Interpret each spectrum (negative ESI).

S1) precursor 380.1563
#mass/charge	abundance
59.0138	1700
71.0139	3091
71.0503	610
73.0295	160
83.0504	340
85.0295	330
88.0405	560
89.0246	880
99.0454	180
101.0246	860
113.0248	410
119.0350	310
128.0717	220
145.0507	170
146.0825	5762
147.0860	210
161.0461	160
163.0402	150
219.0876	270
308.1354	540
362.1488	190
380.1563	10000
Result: Likely CC(C)(COC1OC(CO)C(O)C(O)C1O)C(O)C(=O)NCCC(=O)O or a close isomer (C15H27NO10, [M-H]-). Likely class: Fatty Acyls. Confidence 0.70. Collision energy 27.5.
Possible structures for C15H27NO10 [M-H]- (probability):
0.70 CC(C)(COC1OC(CO)C(O)C(O)C1O)C(O)C(=O)NCCC(=O)O
0.30 other
Fragment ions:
59.0138 = C2H3O2-
71.0139 = C3H3O2-
71.0503 = C4H7O-
83.0504 = C5H7O-
85.0295 = C4H5O2-
88.0405 = C3H6NO2-
89.0246 = C3H5O3-
101.0246 = C4H5O3-
113.0248 = C5H5O3-
119.0350 = C4H7O4-
146.0825 = C6H12NO3-
219.0876 = C9H15O6-
308.1354 = C12H22NO8- (loss of C3H4O2)
380.1563 = precursor

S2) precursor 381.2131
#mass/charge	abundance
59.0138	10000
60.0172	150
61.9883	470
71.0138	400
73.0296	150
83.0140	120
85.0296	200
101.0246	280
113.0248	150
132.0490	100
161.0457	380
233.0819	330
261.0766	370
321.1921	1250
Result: Tentative composition C17H33O9-. Confidence 0.77. Collision energy 27.5.
Fragment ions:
59.0138 = C2H3O2-
71.0138 = C3H3O2-
321.1921 = C15H29O7- (loss of C2H4O2)

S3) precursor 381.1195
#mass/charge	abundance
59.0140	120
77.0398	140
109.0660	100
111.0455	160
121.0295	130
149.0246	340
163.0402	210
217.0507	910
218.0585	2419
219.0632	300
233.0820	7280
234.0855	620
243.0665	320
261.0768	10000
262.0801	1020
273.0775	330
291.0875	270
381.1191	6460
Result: Tentatively CC(C)c1cc(=O)c2c(O)cc(O)c(C3OC(CO)C(O)C(O)C3O)c2o1 or a related isomer (C18H22O9, [M-H]-). Likely class: Organooxygen compounds. Confidence 0.52. Collision energy 27.5.
Possible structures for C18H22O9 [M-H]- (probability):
0.31 CC(C)c1cc(=O)c2c(O)cc(O)c(C3OC(CO)C(O)C(O)C3O)c2o1
0.03 CC(C)c1cc(=O)c2c(O)c(C3OC(CO)C(O)C(O)C3O)c(O)cc2o1
0.66 other
Fragment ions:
217.0507 = C12H9O4-
218.0585 = C12H10O4-•
233.0820 = C13H13O4-
261.0768 = C14H13O5-
381.1191 = precursor

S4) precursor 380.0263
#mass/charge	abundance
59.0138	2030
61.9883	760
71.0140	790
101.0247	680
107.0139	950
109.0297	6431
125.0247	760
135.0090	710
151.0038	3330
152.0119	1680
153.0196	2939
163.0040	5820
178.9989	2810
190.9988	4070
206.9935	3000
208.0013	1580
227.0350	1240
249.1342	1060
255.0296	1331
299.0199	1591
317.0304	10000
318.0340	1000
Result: Candidate ion formulas, none certain: C15H10NO11- (score 0.77, explains 93%); C16H14NO6S2- (score 0.22, explains 93%). The first would be C15H11NO11 as [M-H]-. Assuming C15H10NO11-: peaks explained: 227.0350 C13H7O4-, 153.0196 C7H5O4-, 125.0247 C6H5O3-, 109.0297 C6H5O2-, 71.0140 C3H3O2-, 59.0138 C2H3O2-. Collision energy 27.5.

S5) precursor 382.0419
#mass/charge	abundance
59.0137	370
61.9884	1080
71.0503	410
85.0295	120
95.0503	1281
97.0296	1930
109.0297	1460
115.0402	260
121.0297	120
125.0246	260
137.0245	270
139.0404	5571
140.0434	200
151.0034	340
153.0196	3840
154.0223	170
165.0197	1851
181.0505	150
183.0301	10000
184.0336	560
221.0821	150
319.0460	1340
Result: Candidate ion formulas, none certain: C15H12NO11- (score 0.83, explains 90%); C16H16NO6S2- (score 0.15, explains 92%). Assuming C15H12NO11-: assigned ions: 183.0301 C8H7O5-, 165.0197 C8H5O4-, 153.0196 C7H5O4-, 139.0404 C7H7O3-, 109.0297 C6H5O2-, 97.0296 C5H5O2-, 95.0503 C6H7O-. Collision energy 27.5.

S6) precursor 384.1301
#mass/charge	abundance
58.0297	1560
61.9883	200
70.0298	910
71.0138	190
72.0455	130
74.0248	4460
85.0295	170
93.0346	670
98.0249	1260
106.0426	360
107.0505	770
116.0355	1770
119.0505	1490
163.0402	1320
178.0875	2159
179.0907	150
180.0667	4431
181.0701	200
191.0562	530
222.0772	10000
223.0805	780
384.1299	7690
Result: Likely formula C17H23NO9 ([M-H]-, ion C17H22NO9-). Confidence 0.72. Collision energy 27.5.
Possible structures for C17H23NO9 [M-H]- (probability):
0.12 O=C(CC1OC(CO)C(O)C(O)C1O)NC(Cc1ccc(O)cc1)C(=O)O
0.07 CC(=O)NC(Cc1ccc(OC2OC(CO)C(O)C(O)C2O)cc1)C(=O)O (in silico)
0.04 O=C(O)CNC(=O)CCc1ccc(OC2OC(CO)C(O)C(O)C2O)cc1 (in silico)
0.77 other
Fragment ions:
58.0297 = C2H4NO-
70.0298 = C3H4NO-
74.0248 = C2H4NO2-
93.0346 = C6H5O-
98.0249 = C4H4NO2-
107.0505 = C7H7O-
116.0355 = C4H6NO3-
119.0505 = C8H7O-
163.0402 = C9H7O3-
178.0875 = C10H12NO2-
180.0667 = C9H10NO3-
191.0562 = C7H11O6-
222.0772 = C11H12NO4-
384.1299 = precursor

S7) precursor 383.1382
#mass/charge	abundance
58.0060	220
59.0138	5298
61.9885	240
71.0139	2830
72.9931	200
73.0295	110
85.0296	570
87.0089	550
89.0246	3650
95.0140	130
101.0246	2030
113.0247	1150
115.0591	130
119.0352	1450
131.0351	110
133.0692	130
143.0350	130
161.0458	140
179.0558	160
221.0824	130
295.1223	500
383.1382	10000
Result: Likely formula C15H28O9S ([M-H]-, ion C15H27O9S-). Confidence 0.89. Collision energy 27.5.
Fragment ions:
59.0138 = C2H3O2-
71.0139 = C3H3O2-
85.0296 = C4H5O2-
87.0089 = C3H3O3-
89.0246 = C3H5O3-
101.0246 = C4H5O3-
113.0247 = C5H5O3-
119.0352 = C4H7O4-
295.1223 = C12H23O6S- (loss of C3H4O3)
383.1382 = precursor

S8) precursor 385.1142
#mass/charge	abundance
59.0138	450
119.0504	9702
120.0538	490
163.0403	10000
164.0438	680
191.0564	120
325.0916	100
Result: Tentatively O=C(O)C=Cc1ccccc1OC1OC(CO)C(O)C(O)C1O or a related isomer (C15H18O8, [M+CH3COO]-). Likely class: Organooxygen compounds. Confidence 0.65. Collision energy 27.5.
Possible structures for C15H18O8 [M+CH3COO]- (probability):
0.65 O=C(O)C=Cc1ccccc1OC1OC(CO)C(O)C(O)C1O
0.19 O=C(O)C=Cc1ccc(OC2OC(CO)C(O)C(O)C2O)cc1
0.16 other
Fragment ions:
59.0138 = C2H3O2-
119.0504 = C8H7O-
163.0403 = C9H7O3-

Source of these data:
Species named by the depositors: Hypericum longistylum
Mass spectrometer: Q Exactive
Title: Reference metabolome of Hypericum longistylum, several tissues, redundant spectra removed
